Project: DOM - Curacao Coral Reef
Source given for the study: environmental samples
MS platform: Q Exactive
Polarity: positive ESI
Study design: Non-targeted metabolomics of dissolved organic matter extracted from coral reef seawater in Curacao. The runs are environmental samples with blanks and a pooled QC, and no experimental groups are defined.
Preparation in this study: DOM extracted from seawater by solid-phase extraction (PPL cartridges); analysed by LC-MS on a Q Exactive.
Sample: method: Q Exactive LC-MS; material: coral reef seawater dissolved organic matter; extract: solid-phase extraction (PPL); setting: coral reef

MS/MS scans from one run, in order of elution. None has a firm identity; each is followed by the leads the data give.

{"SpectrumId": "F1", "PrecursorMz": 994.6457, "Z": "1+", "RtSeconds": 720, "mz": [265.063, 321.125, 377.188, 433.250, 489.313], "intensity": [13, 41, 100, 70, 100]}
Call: Tentatively bis(2,4-ditert-butylphenyl) methyl phosphate, COP(=O)(Oc1ccc(C(C)(C)C)cc1C(C)(C)C)Oc1ccc(C(C)(C)C)cc1C(C)(C)C (C29H45O4P, [2M+NH4]+). This ion alone may not settle the call.

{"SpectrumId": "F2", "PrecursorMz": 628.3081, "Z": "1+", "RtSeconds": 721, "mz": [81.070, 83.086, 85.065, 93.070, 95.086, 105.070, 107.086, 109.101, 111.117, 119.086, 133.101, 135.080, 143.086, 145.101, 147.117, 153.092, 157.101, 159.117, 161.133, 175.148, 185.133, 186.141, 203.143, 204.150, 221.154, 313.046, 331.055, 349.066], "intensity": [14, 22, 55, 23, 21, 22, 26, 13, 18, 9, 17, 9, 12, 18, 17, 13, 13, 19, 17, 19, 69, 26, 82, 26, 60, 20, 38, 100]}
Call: Low-mass fragments fit 159.117 C12H15+, 145.101 C11H13+, 107.086 C8H11+, 105.070 C8H9+, 95.086 C7H11+, 93.070 C7H9+, 85.065 C5H9O+, 83.086 C6H11+.

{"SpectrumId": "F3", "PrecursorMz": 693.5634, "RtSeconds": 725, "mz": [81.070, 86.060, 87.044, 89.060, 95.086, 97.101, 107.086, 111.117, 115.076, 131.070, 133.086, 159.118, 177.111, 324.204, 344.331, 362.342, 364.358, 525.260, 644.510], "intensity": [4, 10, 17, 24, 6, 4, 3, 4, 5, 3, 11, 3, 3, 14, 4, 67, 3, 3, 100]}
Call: Low-mass fragments fit 133.086 C6H13O3+, 95.086 C7H11+, 89.060 C4H9O2+, 87.044 C4H7O2+, 86.060 C4H8NO+. Often a marker: 89.060 (polyethylene glycol unit); isomers are possible. Formula candidates: C37H77N2O9+ (91% of fragment height).

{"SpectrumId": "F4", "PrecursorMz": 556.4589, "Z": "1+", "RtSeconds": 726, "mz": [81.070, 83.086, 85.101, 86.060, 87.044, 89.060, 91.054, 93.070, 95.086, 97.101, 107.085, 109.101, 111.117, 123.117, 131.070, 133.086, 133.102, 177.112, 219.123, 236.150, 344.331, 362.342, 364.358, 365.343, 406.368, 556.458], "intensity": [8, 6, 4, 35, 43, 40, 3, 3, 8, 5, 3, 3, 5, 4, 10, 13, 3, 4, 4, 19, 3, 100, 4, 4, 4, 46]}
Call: Low-mass fragments fit 133.086 C6H13O3+, 131.070 C6H11O3+, 95.086 C7H11+, 89.060 C4H9O2+, 87.044 C4H7O2+, 86.060 C4H8NO+, 83.086 C6H11+, 81.070 C6H9+. Often a marker: 89.060 (polyethylene glycol unit); isomers are possible.

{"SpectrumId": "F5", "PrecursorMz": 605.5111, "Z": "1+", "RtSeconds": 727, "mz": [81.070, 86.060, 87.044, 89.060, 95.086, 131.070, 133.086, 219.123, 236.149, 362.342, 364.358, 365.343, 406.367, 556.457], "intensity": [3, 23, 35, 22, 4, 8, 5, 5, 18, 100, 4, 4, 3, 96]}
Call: Low-mass fragments fit 131.070 C6H11O3+, 89.060 C4H9O2+, 87.044 C4H7O2+, 86.060 C4H8NO+. Often a marker: 89.060 (polyethylene glycol unit); isomers are possible. Formula candidates: C33H69N2O7+ (71% of fragment height).

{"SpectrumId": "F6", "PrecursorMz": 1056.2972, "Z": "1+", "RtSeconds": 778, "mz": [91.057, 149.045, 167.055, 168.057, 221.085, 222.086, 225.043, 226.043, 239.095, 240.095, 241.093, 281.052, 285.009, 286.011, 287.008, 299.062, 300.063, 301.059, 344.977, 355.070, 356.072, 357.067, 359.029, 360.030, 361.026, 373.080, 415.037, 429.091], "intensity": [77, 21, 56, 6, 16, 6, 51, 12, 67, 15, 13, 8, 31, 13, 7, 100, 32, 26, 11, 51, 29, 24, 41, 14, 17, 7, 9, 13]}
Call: Likely siloxane background ion.
